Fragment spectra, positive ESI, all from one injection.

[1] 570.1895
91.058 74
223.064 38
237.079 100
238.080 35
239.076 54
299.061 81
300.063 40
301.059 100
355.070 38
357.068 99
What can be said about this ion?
No confident formula. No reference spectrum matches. Observed at 13.9 min.

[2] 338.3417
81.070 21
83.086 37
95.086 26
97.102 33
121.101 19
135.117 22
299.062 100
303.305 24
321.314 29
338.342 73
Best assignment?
Precursor loses H2O + NH3 to 303.305. Fragments with one fitting formula: 135.117 C10H15+, 121.101 C9H13+, 97.102 C7H13+, 95.086 C7H11+, 83.086 C6H11+, 81.070 C6H9+. No confident formula. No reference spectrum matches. Observed at 14.5 min.

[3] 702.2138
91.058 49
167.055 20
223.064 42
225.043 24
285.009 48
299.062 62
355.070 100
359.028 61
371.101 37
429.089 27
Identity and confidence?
Reads as siloxane background ion. Confidence 0.95. Observed at 14.7 min.

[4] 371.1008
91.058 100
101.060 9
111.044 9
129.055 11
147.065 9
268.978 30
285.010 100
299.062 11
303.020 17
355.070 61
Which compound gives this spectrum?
Fragments with one fitting formula: 111.044 C6H7O2+, 101.060 C5H9O2+. No confident formula. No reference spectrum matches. Observed at 15.2 min.

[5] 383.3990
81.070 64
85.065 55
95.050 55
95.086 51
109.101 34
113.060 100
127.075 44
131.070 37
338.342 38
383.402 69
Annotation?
Precursor loses C2H7N to 338.342. Fragments with one fitting formula: 113.060 C6H9O2+, 109.101 C8H13+, 95.086 C7H11+, 95.050 C6H7O+, 85.065 C5H9O+, 81.070 C6H9+. No confident formula. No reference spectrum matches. Observed at 15.2 min.

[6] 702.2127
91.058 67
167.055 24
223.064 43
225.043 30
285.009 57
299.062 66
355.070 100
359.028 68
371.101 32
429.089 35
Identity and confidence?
Reads as siloxane background ion. Confidence 0.95. Observed at 15.2 min.

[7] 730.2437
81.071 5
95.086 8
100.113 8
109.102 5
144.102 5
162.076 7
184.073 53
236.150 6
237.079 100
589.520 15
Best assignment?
Fragments with one fitting formula: 109.102 C8H13+, 100.113 C6H14N+, 95.086 C7H11+. No confident formula. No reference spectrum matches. Observed at 15.2 min.

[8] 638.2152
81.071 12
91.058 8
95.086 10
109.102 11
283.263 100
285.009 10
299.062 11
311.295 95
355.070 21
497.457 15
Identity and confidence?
Fragments with one fitting formula: 109.102 C8H13+, 95.086 C7H11+, 81.071 C6H9+. No confident formula. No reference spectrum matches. Observed at 15.2 min.

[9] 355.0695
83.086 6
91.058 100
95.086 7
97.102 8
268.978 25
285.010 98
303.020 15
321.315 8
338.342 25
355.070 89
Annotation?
Fragments with one fitting formula: 97.102 C7H13+, 95.086 C7H11+, 83.086 C6H11+. No confident formula. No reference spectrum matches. Observed at 15.2 min.

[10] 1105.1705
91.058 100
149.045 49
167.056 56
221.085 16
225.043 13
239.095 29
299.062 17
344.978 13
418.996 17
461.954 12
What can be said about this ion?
Reads as siloxane background ion. Confidence 0.95. Observed at 15.3 min.

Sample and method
Source given for the study: environmental samples
MS platform: Q Exactive
Preparation in this study: Solid-phase extracted (PPL) seawater DOM; native spray infusion with or without metal mix (Fe) addition; Q Exactive.
Sample metadata: treatment: no metal added; method: native electrospray, Q Exactive; material: surface seawater DOM (PPL extract); setting: California Current Ecosystem surface seawater
Data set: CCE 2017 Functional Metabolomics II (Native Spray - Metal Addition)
